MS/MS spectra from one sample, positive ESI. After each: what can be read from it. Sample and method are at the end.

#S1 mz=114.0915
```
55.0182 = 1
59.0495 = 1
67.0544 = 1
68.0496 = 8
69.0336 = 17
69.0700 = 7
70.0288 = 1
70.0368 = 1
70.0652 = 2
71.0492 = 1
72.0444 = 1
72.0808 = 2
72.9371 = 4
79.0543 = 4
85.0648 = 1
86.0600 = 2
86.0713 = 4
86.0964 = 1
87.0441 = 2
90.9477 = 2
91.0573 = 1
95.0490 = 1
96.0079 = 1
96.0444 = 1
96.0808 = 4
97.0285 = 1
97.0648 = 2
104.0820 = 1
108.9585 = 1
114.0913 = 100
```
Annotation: Losses from the precursor: H2O to 96.0808, CH3NO to 69.0700, C2H7N to 69.0336, C2H6O to 68.0496. [M+H]+ of C6H11NO; best candidate, uncertain: Caprolactam, OC1=NCCCCC1. tR 3.4 min.
Candidates, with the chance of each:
- Caprolactam, OC1=NCCCCC1 as [M+H]+: 0.59
- Aminocaproic acid, NCCCCCC(=O)O as [M+H-H2O]+: 0.08
- something else: 0.33

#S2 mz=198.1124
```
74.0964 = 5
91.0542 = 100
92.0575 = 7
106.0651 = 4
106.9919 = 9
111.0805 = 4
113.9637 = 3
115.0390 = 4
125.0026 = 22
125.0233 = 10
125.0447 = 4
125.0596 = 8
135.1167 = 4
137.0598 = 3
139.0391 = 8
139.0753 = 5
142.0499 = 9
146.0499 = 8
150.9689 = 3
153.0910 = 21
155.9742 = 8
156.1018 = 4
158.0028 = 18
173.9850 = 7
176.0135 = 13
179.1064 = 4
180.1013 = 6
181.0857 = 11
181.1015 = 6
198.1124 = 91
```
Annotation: Losses from the precursor: NH3 to 181.0857, CH3NO to 153.0910. Best ion formula, uncertain: C10H16NO3+. tR 3.4 min.

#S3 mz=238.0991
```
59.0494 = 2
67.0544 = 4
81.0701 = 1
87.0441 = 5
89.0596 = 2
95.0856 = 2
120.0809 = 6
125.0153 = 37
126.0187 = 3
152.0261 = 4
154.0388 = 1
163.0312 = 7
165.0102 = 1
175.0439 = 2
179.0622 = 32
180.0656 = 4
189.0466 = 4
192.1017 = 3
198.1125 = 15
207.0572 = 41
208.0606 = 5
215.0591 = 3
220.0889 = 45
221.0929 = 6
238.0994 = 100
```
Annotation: Losses from the precursor: H2O to 220.0889, CH5N to 207.0572. Likely Ketamine, CNC1(c2ccccc2Cl)CCCCC1=O (C13H16ClNO, [M+H]+). tR 3.4 min.
Candidates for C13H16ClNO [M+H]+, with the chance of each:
- Ketamine, CNC1(c2ccccc2Cl)CCCCC1=O: 0.82
- 1-(2-Chloro-N-methylbenzimidoyl)cyclopentanol, CN=C(c1ccccc1Cl)C1(O)CCCC1: 0.05
- 1-(2-chlorophenyl)-2-methyliminocyclohexan-1-ol, CN=C1CCCCC1(O)c1ccccc1Cl: 0.04
- something else: 0.09

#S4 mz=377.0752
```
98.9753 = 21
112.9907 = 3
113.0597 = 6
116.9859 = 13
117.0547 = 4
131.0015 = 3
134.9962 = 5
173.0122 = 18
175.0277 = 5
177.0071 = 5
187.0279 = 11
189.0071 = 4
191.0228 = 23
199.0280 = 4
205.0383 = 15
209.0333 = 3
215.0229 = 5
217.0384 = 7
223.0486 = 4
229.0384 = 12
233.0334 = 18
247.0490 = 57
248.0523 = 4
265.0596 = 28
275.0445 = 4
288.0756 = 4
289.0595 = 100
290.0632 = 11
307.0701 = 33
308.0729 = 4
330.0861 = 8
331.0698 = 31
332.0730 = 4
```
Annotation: Reads as metal adduct ion. tR 3.4 min.

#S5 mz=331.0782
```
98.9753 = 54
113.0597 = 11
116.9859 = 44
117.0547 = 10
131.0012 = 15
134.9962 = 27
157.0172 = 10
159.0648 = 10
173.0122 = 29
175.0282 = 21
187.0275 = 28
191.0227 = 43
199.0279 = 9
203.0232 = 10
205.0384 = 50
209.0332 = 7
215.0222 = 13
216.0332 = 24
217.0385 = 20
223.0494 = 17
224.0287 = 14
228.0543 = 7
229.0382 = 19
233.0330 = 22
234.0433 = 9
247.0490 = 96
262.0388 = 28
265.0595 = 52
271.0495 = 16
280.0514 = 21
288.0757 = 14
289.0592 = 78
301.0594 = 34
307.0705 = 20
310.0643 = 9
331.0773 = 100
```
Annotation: Best ion formula, uncertain: C12H20KO8+. This ion alone may not settle the call. Much of the strong signal is not assigned to this ion. tR 3.4 min.

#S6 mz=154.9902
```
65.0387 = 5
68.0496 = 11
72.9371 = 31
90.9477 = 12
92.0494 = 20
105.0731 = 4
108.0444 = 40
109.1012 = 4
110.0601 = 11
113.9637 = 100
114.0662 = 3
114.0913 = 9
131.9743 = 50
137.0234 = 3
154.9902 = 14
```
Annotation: Probably not a sample metabolite as such: iron adduct ion, FeC4H7N2O+. tR 3.5 min.

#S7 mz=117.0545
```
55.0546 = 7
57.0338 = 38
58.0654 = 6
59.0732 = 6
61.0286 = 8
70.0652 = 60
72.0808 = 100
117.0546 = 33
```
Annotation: Losses from the precursor: C2H4O2 to 57.0338. By mass alone: 61.0286 C2H5O2+, 57.0338 C3H5O+, 55.0546 C4H7+. Formula: undetermined. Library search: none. tR 3.5 min.

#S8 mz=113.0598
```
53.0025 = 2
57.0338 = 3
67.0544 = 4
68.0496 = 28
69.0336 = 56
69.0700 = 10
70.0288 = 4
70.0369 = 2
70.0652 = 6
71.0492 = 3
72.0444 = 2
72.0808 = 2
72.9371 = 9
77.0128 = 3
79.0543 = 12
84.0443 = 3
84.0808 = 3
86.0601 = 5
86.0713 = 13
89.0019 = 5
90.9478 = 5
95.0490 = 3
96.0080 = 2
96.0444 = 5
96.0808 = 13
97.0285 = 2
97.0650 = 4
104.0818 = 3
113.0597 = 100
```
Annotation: Losses from the precursor: CO2 to 69.0700. By mass alone: 97.0650 C6H9O+, 79.0543 C6H7+, 69.0700 C5H9+, 69.0336 C4H5O+, 68.0496 C4H6N+. Formula: undetermined. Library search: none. tR 3.5 min.

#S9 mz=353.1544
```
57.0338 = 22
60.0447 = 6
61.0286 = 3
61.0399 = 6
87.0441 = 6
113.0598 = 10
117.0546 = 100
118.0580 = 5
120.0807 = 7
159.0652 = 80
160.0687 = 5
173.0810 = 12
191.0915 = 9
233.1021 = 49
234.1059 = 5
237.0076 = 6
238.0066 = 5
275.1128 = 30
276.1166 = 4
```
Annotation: By mass alone: 173.0810 C8H13O4+, 159.0652 C7H11O4+, 117.0546 C5H9O3+, 113.0598 C6H9O2+, 57.0338 C3H5O+. Candidate ion formulas, none certain: C13H25N2O9+ (score 0.13, explains 85%). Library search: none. tR 3.5 min.

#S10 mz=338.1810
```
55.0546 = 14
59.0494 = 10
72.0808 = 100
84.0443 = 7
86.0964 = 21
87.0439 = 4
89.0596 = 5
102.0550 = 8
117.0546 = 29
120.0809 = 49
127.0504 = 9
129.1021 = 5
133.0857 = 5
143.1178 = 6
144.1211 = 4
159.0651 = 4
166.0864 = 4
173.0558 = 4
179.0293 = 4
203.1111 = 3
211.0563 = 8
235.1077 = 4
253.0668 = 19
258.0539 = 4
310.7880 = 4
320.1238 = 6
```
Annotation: Best ion formula, uncertain: C14H28NO8+. This scan alone may not settle the call. tR 3.5 min.

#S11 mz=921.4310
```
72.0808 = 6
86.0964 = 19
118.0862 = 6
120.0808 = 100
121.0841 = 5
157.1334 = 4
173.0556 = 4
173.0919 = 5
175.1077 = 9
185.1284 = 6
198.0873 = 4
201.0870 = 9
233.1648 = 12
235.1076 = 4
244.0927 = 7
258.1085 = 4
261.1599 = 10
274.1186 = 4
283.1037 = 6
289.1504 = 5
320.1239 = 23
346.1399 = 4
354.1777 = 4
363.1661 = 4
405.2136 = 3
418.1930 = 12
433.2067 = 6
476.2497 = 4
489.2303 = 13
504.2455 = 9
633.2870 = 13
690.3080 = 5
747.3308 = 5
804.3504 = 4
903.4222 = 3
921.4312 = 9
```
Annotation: C40H61N10O15+; most likely C40H60N10O15 as [M+H]+. No structure assigned. tR 3.5 min.

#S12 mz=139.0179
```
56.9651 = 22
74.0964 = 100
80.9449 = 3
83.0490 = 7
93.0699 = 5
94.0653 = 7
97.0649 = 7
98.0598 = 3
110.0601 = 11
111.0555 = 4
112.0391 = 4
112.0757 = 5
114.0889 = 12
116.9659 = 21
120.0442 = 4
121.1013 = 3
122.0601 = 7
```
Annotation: Formula: undetermined. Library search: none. tR 3.6 min.

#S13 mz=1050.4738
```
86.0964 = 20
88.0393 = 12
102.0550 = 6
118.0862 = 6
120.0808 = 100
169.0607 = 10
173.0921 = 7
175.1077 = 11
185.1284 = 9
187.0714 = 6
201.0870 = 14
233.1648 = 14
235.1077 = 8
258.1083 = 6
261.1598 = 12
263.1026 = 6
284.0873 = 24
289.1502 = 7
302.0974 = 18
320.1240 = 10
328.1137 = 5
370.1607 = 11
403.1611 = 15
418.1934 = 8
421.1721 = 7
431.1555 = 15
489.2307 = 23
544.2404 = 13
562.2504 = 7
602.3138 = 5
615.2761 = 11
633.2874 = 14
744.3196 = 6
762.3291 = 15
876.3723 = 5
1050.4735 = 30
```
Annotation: Best ion formula, uncertain: C45H68N11O18+. tR 3.6 min.

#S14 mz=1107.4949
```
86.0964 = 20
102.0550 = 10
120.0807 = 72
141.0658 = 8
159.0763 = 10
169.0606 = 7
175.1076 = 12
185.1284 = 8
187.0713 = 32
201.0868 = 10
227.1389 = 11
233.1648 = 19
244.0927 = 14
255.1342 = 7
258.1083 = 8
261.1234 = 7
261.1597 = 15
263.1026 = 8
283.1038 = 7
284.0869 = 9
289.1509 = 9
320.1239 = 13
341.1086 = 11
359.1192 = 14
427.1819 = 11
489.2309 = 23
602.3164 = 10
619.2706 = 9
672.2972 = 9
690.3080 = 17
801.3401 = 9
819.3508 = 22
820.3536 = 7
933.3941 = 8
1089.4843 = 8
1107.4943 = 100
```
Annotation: Losses from the precursor: H2O to 1089.4843. By mass alone: 159.0763 C6H11N2O3+, 141.0658 C6H9N2O2+, 120.0807 C8H10N+, 102.0550 C4H8NO2+, 86.0964 C5H12N+. Commonly read as 120.0807 (phenylalanine immonium), 86.0964 (leucine or isoleucine immonium), though other structures fit. Formula: undetermined. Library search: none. tR 3.6 min.

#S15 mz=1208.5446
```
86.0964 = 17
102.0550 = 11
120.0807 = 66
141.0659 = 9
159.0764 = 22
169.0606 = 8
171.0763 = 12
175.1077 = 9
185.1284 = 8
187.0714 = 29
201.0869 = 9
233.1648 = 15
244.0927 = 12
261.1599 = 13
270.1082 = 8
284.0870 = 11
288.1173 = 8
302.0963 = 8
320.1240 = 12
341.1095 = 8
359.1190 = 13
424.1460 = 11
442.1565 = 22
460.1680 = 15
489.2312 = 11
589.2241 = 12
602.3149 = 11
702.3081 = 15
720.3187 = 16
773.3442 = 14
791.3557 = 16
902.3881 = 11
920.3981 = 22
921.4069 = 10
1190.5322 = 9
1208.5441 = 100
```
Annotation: Losses from the precursor: H2O to 1190.5322. By mass alone: 171.0763 C7H11N2O3+, 159.0764 C6H11N2O3+, 120.0807 C8H10N+, 102.0550 C4H8NO2+, 86.0964 C5H12N+. Commonly read as 120.0807 (phenylalanine immonium), 86.0964 (leucine or isoleucine immonium), though other structures fit. Formula: undetermined. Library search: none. tR 3.6 min.

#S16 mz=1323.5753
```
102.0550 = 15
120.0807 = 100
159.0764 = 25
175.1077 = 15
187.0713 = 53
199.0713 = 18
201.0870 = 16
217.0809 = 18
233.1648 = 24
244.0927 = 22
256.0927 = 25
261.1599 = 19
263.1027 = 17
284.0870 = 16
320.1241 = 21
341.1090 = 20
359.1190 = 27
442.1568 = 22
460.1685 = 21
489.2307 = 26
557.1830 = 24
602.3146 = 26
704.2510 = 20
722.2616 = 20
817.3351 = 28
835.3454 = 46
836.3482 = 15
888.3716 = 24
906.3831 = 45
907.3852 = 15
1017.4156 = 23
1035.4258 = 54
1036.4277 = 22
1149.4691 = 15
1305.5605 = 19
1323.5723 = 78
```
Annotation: By mass alone: 159.0764 C6H11N2O3+, 120.0807 C8H10N+, 102.0550 C4H8NO2+. Commonly read as 120.0807 (phenylalanine immonium), though other structures fit. Formula: undetermined. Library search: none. tR 3.6 min.

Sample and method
Organism or sample type: Baboon
Instrument: Q Exactive
Study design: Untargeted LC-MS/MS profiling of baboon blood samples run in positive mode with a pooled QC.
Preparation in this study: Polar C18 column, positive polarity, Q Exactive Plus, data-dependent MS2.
Sample: method: Polar C18, positive polarity, Q Exactive Plus, ddMS2; material: blood
Dataset: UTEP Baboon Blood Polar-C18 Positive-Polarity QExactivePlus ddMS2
